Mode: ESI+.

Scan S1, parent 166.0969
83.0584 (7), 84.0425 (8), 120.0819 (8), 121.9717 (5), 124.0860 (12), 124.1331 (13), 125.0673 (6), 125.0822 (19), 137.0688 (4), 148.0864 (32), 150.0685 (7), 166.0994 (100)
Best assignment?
Precursor loses H2O to 148.0864, C2H2O to 124.0860. By mass alone: 148.0864 C8H10N3+. No formula scored well. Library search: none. RT 12.9 min.

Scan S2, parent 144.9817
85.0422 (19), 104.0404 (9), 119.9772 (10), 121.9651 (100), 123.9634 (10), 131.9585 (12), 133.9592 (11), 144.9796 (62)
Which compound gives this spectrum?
Reads as inorganic or metal-containing ion. RT 12.9 min.

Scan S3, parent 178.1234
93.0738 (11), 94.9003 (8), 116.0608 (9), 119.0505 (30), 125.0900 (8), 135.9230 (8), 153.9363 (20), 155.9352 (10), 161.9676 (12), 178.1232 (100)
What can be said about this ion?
Ion formula probably C11H16NO+. A better scan would help confirm this. RT 12.4 min.

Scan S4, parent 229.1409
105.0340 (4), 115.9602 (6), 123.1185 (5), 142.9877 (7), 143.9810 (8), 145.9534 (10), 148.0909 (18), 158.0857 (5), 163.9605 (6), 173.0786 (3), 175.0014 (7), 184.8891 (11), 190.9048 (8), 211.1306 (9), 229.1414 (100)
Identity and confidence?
Precursor loses H2O to 211.1306, C4H8 to 173.0786. No formula scored well. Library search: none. RT 12.6 min.

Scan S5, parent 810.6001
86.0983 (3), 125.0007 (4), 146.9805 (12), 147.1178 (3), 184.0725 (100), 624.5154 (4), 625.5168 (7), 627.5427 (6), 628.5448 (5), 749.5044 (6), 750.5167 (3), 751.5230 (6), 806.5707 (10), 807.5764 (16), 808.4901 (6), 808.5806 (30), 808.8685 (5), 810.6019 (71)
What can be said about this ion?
Ion C46H85NO8P+, likely [M+H]+ of C46H84NO8P; structure open. RT 12.5 min.
Annotated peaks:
  810.6019 = C46H85NO8P+ precursor
  751.5230 = C43H76O8P+ loss of C3H9N
  184.0725 = C5H15NO4P+
  125.0007 = C2H6O4P+

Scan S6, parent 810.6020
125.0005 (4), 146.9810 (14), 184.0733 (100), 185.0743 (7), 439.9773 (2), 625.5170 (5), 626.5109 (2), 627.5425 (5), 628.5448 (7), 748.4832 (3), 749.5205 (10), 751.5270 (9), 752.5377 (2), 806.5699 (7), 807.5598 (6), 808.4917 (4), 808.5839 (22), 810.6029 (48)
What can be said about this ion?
Ion C46H85NO8P+, likely [M+H]+ of C46H84NO8P; structure open. RT 12.5 min.
Annotated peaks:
  810.6029 = C46H85NO8P+ precursor
  751.5270 = C43H76O8P+ loss of C3H9N
  184.0733 = C5H15NO4P+
  125.0005 = C2H6O4P+

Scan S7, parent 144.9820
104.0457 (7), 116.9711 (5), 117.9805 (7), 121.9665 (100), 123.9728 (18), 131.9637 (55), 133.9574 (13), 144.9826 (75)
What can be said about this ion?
Reads as inorganic or metal-containing ion. RT 12.9 min.

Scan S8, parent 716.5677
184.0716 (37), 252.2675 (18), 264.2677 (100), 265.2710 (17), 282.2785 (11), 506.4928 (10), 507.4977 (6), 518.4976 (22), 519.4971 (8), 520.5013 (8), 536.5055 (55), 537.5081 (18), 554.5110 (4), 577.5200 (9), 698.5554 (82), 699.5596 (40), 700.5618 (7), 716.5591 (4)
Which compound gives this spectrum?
Precursor loses H2O to 698.5554, C6H12O6 to 536.5055. No formula scored well. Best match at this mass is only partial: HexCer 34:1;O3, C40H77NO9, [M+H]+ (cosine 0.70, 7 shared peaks). RT 12.4 min.

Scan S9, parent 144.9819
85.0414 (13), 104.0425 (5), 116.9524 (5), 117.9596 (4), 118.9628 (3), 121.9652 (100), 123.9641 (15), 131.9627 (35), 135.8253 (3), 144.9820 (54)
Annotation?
Reads as inorganic or metal-containing ion. RT 12.4 min.

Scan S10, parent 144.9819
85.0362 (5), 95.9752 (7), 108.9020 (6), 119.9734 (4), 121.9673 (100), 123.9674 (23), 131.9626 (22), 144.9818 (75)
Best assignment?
Reads as inorganic or metal-containing ion. RT 12.9 min.

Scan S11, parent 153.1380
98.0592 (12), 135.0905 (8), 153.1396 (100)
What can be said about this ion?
Ion formula probably C9H17N2+. A better scan would help confirm this. RT 13.3 min.

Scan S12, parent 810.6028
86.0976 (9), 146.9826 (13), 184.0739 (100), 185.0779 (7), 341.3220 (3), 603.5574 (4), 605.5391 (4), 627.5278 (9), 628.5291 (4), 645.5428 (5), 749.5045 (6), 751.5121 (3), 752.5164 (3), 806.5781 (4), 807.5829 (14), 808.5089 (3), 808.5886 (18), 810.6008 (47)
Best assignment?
Ion C46H85NO8P+, likely [M+H]+ of C46H84NO8P; structure open. RT 12.7 min.
Annotated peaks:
  810.6008 = C46H85NO8P+ precursor
  645.5428 = C41H73O5+
  184.0739 = C5H15NO4P+

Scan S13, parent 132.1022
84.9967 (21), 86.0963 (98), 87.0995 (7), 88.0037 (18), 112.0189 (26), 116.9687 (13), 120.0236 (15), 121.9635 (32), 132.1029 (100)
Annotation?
Ion C6H14NO2+, likely [M+H]+ of C6H13NO2; structure open. RT 12.3 min.

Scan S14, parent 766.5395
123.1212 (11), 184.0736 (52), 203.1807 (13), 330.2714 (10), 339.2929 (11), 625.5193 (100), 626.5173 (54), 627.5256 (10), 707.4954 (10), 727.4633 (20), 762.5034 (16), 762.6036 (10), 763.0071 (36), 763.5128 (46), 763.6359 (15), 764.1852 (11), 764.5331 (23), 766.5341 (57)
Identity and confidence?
Ion formula probably C43H77NO8P+. RT 13.3 min.
Annotated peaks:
  766.5341 = C43H77NO8P+ precursor
  625.5193 = C41H69O4+
  339.2929 = C24H37N+•
  184.0736 = C5H15NO4P+

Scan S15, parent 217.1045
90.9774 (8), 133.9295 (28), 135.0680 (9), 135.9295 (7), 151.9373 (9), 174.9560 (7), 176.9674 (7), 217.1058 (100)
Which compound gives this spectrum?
Reads as inorganic or metal-containing ion. A better scan would help confirm this. RT 13.2 min.

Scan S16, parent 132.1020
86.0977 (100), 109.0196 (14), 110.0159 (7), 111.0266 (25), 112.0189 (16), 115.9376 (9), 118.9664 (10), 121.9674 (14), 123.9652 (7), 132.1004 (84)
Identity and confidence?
The ion is C6H14NO2+. A better scan would help confirm this. RT 12.3 min.

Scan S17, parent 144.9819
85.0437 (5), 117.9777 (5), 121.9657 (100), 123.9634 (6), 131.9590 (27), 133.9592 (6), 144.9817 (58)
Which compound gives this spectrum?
Reads as inorganic or metal-containing ion. RT 12.4 min.

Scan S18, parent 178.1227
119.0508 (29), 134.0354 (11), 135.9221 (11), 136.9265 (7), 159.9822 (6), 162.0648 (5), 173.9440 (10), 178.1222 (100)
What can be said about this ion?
The ion is C11H16NO+. A better scan would help confirm this. RT 12.4 min.

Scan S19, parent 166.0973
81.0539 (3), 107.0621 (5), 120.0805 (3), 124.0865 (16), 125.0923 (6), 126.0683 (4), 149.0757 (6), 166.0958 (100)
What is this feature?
Precursor loses C2H2O to 124.0865. By mass alone: 124.0865 C6H10N3+, 120.0805 C8H10N+. Commonly read as 120.0805 (phenylalanine immonium), though other structures fit. No formula scored well. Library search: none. RT 13.0 min.

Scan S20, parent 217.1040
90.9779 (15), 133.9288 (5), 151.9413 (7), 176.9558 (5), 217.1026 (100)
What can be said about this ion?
Reads as inorganic or metal-containing ion. A better scan would help confirm this. RT 13.3 min.

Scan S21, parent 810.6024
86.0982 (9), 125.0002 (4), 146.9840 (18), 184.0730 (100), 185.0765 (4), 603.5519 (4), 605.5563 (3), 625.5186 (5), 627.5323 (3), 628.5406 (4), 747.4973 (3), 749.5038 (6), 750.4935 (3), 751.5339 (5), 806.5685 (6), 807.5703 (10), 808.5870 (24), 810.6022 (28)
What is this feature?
Ion C46H85NO8P+, likely [M+H]+ of C46H84NO8P; structure open. RT 12.4 min.
Annotated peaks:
  810.6022 = C46H85NO8P+ precursor
  184.0730 = C5H15NO4P+
  146.9840 = C4H4O4P+
  125.0002 = C2H6O4P+

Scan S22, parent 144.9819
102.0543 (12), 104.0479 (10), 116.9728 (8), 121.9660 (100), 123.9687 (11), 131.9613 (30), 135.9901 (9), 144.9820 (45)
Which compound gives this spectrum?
Reads as inorganic or metal-containing ion. RT 12.4 min.

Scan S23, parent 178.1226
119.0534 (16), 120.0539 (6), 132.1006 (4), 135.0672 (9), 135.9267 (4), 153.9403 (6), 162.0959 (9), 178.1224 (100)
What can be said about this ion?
Ion formula probably C11H16NO+. RT 12.4 min.

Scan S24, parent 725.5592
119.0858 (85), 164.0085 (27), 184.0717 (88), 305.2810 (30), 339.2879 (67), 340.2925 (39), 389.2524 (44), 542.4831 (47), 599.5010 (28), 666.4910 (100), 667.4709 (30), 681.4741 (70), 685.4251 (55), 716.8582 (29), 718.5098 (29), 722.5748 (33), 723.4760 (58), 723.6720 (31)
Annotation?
Ion formula probably C41H78N2O6P+. RT 13.3 min.

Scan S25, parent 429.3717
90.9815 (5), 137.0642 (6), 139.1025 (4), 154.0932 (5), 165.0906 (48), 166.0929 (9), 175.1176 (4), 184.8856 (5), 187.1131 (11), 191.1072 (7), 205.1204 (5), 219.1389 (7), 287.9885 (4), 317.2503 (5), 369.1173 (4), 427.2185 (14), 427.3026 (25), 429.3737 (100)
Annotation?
Ion formula probably C29H49O2+. RT 13.0 min.

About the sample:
Source: Mus musculus
MS platform: maXis
Strain: C57Bl/6
Time: 11 months
Extract: ethanol-water (9:1)
Method: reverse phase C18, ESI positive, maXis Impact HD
Treatment: high-fat diet
Antibiotics: none
Genotype: wild type
Health: NASH, obesity, HCC
Material: feces
Title: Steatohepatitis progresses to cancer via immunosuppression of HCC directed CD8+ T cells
